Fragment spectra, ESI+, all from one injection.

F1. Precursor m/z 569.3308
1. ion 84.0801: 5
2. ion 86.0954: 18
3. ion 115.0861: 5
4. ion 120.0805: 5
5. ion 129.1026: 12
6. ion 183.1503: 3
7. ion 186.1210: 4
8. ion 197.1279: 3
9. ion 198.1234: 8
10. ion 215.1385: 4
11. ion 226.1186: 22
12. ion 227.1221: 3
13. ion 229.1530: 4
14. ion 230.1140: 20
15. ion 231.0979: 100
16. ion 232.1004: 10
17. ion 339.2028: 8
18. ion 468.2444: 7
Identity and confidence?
Small ions: 129.1026 C6H13N2O+, 86.0954 C5H12N+, 84.0801 C5H10N+. Often a marker: 86.0954 (leucine or isoleucine immonium); isomers are possible. Formula: undetermined. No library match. Eluted at 155 s.

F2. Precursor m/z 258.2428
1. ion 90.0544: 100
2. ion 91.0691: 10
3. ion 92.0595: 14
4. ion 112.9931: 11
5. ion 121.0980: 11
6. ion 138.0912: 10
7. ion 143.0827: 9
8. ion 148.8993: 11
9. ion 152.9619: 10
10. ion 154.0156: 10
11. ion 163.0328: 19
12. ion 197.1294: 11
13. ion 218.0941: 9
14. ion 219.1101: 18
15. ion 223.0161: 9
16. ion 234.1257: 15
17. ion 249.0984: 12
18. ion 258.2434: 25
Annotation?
Ion formula C15H32NO2+; adduct and structure open. Eluted at 232 s.

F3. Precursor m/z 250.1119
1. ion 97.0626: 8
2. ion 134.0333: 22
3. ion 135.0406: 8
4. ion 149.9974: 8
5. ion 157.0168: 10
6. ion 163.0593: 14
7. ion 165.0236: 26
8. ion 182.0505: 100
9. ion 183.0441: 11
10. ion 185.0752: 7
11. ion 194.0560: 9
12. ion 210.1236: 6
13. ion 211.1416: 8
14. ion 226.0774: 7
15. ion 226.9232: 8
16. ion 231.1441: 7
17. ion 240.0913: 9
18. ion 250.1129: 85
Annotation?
Best ion formula, uncertain: C11H16N5S+. Eluted at 186 s.

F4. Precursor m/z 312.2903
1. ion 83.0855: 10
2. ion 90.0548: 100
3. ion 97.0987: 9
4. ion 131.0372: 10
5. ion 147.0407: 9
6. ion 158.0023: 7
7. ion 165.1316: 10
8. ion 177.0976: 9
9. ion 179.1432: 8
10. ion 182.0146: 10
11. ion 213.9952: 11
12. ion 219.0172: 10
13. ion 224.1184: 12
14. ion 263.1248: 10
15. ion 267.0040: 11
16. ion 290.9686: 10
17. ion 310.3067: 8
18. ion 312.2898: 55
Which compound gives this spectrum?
Best ion formula, uncertain: C19H38NO2+. Estimated probability 0.63. Eluted at 275 s.
Assigned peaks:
  312.2898: C19H38NO2+ precursor
  90.0548: C3H8NO2+
  83.0855: C6H11+

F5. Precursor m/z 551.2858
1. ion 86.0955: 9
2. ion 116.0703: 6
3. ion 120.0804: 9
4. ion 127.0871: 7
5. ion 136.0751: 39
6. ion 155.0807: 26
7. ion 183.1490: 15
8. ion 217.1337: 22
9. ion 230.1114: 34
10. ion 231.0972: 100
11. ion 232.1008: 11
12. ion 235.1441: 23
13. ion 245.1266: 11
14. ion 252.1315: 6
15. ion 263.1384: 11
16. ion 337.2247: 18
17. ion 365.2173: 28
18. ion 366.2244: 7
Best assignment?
Small ions: 127.0871 C6H11N2O+, 120.0804 C8H10N+, 116.0703 C5H10NO2+, 86.0955 C5H12N+. Formula: undetermined. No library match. Eluted at 165 s.

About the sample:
Study organism: Homo sapiens
MS platform: maXis
Study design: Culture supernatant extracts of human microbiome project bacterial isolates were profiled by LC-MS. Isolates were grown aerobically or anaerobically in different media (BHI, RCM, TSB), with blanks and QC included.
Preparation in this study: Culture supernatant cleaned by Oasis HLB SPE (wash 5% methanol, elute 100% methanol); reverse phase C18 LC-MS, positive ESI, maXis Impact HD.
Strain: Bifidobacterium angulatum F16 22
Extract: SPE, 100% methanol elution
Medium: reinforced clostridial medium
Material: culture supernatant
Setting: anaerobic
Method: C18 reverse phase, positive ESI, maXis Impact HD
Title: HMP cultures full set
Keywords: bacteria, cultures, gut
MassIVE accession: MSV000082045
